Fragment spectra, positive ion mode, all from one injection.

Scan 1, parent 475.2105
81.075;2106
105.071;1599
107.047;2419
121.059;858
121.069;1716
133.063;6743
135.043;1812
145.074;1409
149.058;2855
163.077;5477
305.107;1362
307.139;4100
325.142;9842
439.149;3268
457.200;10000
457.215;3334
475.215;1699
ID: Composition C29H31O6+; not identified further. Another ion of the same compound would help confirm this. Eluted at 372 s.

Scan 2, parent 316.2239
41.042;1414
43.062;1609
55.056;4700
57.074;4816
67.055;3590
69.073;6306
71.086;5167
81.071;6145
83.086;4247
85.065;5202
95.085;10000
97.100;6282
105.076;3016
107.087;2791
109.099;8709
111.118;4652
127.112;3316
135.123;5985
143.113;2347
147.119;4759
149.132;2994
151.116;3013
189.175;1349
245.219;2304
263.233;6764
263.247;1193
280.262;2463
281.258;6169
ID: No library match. Formula: undetermined. Low-mass fragments fit 111.118 C8H15+, 97.100 C7H13+, 83.086 C6H11+, 71.086 C5H11+, 67.055 C5H7+. Eluted at 372 s.

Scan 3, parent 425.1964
57.071;364
85.067;379
137.058;648
203.084;636 C16H11+
215.088;315
219.078;265
220.081;372
231.076;923
247.074;225
248.086;842
259.078;346
260.085;634
261.089;405 C18H13O2+
262.096;290
263.106;1881 C18H15O2+
265.089;233
276.076;715
277.073;298
277.095;656
279.115;239
291.102;4597 C19H15O3+
292.110;369
293.064;307
293.083;583 C18H13O4+
308.107;1298
323.128;10000 C20H19O4+
425.195;1915 C25H29O6+ (precursor)
ID: Likely formula C25H28O6 ([M+H]+, ion C25H29O6+). Estimated probability 0.71. Eluted at 373 s.

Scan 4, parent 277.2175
55.055;2053 C4H7+
67.057;6118
69.071;3682 C5H9+
77.042;2429
79.055;7104 C6H7+
81.070;8203 C6H9+
83.088;2522
91.055;10000 C7H7+
93.070;7446 C7H9+
95.085;3494 C7H11+
105.072;7920
107.088;4583
119.086;8442 C9H11+
121.100;6094 C9H13+
129.071;3459
133.104;6040
135.120;1930
145.100;2668 C11H13+
147.119;7705
149.097;4055 C10H13O+
161.134;2810 C12H17+
163.148;4949 C12H19+
171.114;1448
193.126;3848
195.139;3093 C12H19O2+ (loss of C6H10)
207.137;1992 C13H19O2+ (loss of C5H10)
217.206;2448
277.214;6914 C18H29O2+ (precursor)
ID: Composition C18H29O2+; not identified further. This scan alone may not settle the call. Estimated probability 0.94. Eluted at 375 s.

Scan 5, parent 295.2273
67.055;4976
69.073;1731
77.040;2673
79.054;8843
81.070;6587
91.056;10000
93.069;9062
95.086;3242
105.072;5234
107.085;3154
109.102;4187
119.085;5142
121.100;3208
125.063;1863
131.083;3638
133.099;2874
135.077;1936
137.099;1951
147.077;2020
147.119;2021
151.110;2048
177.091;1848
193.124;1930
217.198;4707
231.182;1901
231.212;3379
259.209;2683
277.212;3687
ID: Composition C18H31O3+; not identified further. Eluted at 375 s.

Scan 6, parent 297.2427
55.055;5659 C4H7+
57.073;5166
67.057;6479
69.070;3850 C5H9+
73.046;3271
77.041;1920
79.056;5835 C6H7+
81.070;8076 C6H9+
83.085;5449 C6H11+
91.056;5464
93.070;8691 C7H9+
95.088;9287
105.069;3362 C8H9+
107.086;4810 C8H11+
109.100;4570 C8H13+
119.087;1790
121.101;9902 C9H13+
127.112;4932 C8H15O+
128.058;3713
133.059;1892
135.115;2542
137.133;3201 C10H17+
179.144;2927 C12H19O+
243.217;6821
249.008;4314
261.223;4419 C18H29O+ (loss of 2 H2O)
279.227;10000
281.050;1833
ID: Composition C18H33O3+; not identified further. Estimated probability 0.99. Eluted at 375 s.

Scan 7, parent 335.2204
95.087;522 C7H11+
119.082;1314
119.090;584
121.066;883 C8H9O+
145.092;1289
186.010;1460
317.206;5681 C18H30NaO3+ (loss of H2O)
335.222;10000 C18H32NaO4+ (precursor)
ID: Best ion formula, uncertain: C18H32NaO4+. Another ion of the same compound would help confirm this. Estimated probability 0.84. Eluted at 375 s.

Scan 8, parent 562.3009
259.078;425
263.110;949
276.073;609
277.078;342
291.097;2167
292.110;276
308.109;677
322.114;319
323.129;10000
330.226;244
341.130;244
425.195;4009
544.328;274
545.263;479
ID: Best ion formula, uncertain: C30H44NO9+. Much of the strong signal is not assigned to this ion. Eluted at 375 s.

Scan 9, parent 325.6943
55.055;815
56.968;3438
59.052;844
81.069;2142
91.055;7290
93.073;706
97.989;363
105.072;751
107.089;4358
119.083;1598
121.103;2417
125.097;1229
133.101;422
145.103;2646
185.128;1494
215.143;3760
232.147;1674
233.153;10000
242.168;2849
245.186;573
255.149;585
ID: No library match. Formula: undetermined. Low-mass fragments fit 125.097 C8H13O+, 121.103 C9H13+, 91.055 C7H7+, 55.055 C4H7+. Eluted at 376 s.

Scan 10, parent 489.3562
93.071;848 C7H9+
95.088;1177
105.070;737 C8H9+
107.087;1016 C8H11+
109.098;1024
119.086;2028 C9H11+
121.102;1333 C9H13+
131.086;935 C10H11+
133.102;1577 C10H13+
135.117;1063 C10H15+
145.101;1808 C11H13+
147.118;3662 C11H15+
159.116;1029 C12H15+
161.134;999 C12H17+
175.151;995
177.165;1087 C13H21+
187.148;2230 C14H19+
189.166;2285
199.150;1252 C15H19+
201.163;6763 C15H21+
205.158;6719 C14H21O+
215.178;1343 C16H23+
219.176;919 C15H23O+
335.282;954 C18H39O5+
407.331;6577 C29H43O+ (loss of CH6O4)
425.336;6118
453.336;10000 C30H45O3+ (loss of 2 H2O)
471.353;4124
ID: [M+H]+ of C30H48O5; probably euscaphic acid, CC1CCC2(C(=O)O)CCC3(C)C(=CCC4C5(C)CC(O)C(O)C(C)(C)C5CCC43C)C2C1(C)O or a near isomer. Class: Prenol lipids. Estimated probability 0.90. Eluted at 376 s.
Chance of each structure for C30H48O5 [M+H]+: euscaphic acid, CC1CCC2(C(=O)O)CCC3(C)C(=CCC4C5(C)CC(O)C(O)C(C)(C)C5CCC43C)C2C1(C)O (48%) | arjunic acid, CC1(C)CCC2(C(=O)O)CCC3(C)C(=CCC4C5(C)CC(O)C(O)C(C)(C)C5CCC43C)C2C1O (7%) | CC(C(=O)O)C1(O)CCC2C3=CCC4C5(C)CC(O)C(O)C(C)(C)C5CCC4(C)C3(C)CCC21C (4%) | CC1(C)CCC2(C(=O)O)CCC3(C)C(=CCC4C5(C)CC(O)C(O)C(C)(C)C5CCC43C)C2(O)C1 (4%) | none of these (37%)

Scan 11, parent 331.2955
55.055;1304 C4H7+
67.054;6913 C5H7+
69.078;1460
79.052;4688
81.070;2374 C6H9+
83.087;2136 C6H11+
91.057;4193
93.072;3391
95.084;3142 C7H11+
97.098;1732
105.070;6007 C8H9+
106.071;2112
107.048;10000 C7H7O+
107.087;2425 C8H11+
109.062;1835
119.050;1279 C8H7O+
121.065;2578 C8H9O+
121.097;1934 C4H13N2O2+
123.118;2600 C9H15+
132.060;2020
133.064;2028 C9H9O+
134.069;9797
159.021;2954
163.068;2244
173.130;1542
207.102;1687
261.224;947
279.233;9297
ID: Best ion formula, uncertain: C18H39N2O3+. Another ion of the same compound would help confirm this. Estimated probability 0.77. Eluted at 377 s.

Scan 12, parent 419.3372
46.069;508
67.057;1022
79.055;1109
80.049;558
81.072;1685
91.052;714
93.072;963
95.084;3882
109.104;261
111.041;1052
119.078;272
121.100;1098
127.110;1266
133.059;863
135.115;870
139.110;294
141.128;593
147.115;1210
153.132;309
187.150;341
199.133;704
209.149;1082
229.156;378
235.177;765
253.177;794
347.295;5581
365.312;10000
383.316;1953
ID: Best ion formula, uncertain: C23H47O6+. Much of the strong signal is not assigned to this ion. Eluted at 378 s.

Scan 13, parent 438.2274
77.036;232
91.055;3262 C7H7+
105.071;2031 C8H9+
107.053;3948
117.071;1143
133.064;10000 C9H9O+
145.064;1749 C10H9O+
163.075;6240 C10H11O2+
181.088;2133
197.095;1113 C14H13O+
271.130;435
ID: Best ion formula, uncertain: C26H32NO5+. Estimated probability 0.85. Eluted at 380 s.

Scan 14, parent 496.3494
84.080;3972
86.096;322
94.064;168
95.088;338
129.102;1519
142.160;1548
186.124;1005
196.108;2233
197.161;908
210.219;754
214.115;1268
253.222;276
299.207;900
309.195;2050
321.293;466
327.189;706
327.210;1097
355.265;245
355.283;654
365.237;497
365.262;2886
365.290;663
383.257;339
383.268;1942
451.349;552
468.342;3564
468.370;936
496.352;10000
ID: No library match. Formula: undetermined. Low-mass fragments fit 142.160 C9H20N+, 86.096 C5H12N+, 84.080 C5H10N+. Eluted at 380 s.

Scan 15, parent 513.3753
84.081;1707 C5H10N+
86.108;694
120.080;1377 C8H10N+
129.098;690
142.159;947 C9H20N+
196.102;1113
197.165;1050 C11H21N2O+
199.180;396
201.159;265
208.210;809
210.240;271
214.117;1368 C9H16N3O3+
219.151;692
291.192;1276 C13H27N2O5+
309.192;657 C15H25N4O3+
309.205;904
327.203;2783 C15H27N4O4+
355.272;352
365.254;4189 C19H33N4O3+
383.269;2379
468.349;2715
495.245;208
495.367;624 C25H47N6O4+ (loss of H2O)
496.345;10000 C25H46N5O5+ (loss of NH3)
496.391;417
ID: Best ion formula, uncertain: C25H49N6O5+. Estimated probability 0.58. Eluted at 381 s.

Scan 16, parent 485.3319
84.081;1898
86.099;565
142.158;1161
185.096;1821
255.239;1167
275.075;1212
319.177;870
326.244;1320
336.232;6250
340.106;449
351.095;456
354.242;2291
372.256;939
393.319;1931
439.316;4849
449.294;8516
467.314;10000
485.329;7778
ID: Best ion formula, uncertain: C24H45N4O6+. This scan alone may not settle the call. Eluted at 383 s.

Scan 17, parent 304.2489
55.056;428
57.073;918
58.068;1386
65.041;310
67.055;289
79.056;399
81.070;664 C6H9+
83.088;1116
91.055;10000 C7H7+
93.072;371
95.088;659
107.087;896
109.102;402 C8H13+
111.114;338
121.104;282
123.117;640 C9H15+
127.111;1512 C8H15O+
135.114;224
137.099;225
139.075;454 C8H11O2+
157.085;1246 C8H13O3+
169.125;334
205.198;368
212.236;5622 C14H30N+ (loss of C2H4O4)
223.207;1002 C15H27O+ (loss of CH7NO3)
233.191;1371 C16H25O+ (loss of H9NO3)
251.200;1522 C16H27O2+ (loss of 2 H2O + NH3)
269.213;947 C16H29O3+ (loss of H2O + NH3)
ID: Best ion formula, uncertain: C16H34NO4+. Estimated probability 0.51. Eluted at 385 s.

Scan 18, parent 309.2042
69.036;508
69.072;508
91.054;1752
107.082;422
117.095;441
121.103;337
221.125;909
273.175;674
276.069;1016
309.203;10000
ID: Best ion formula, uncertain: C18H29O4+. This scan alone may not settle the call. Eluted at 385 s.

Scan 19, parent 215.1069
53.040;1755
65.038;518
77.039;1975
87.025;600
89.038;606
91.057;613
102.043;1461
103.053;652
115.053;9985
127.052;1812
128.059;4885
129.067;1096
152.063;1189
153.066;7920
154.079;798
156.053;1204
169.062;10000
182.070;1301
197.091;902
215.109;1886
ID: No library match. Formula: undetermined. Low-mass fragments fit 77.039 C6H5+, 53.040 C4H5+. Eluted at 387 s.

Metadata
Source given for the study: unidentified soil organisms
Instrument: TripleTOF 5600
Sample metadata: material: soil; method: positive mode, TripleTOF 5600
Study: Nitrogen deposition soil samples
Keywords: untargeted soil metabolomics
